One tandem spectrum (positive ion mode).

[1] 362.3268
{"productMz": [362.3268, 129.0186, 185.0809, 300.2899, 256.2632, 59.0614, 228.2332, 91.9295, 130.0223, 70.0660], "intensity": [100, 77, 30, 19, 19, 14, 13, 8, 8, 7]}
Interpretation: Ion formula probably C20H44NO4+. It comes off at 162 s.

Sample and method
Organism: Homo sapiens
Mass spectrometer: Q-Exactive
Preparation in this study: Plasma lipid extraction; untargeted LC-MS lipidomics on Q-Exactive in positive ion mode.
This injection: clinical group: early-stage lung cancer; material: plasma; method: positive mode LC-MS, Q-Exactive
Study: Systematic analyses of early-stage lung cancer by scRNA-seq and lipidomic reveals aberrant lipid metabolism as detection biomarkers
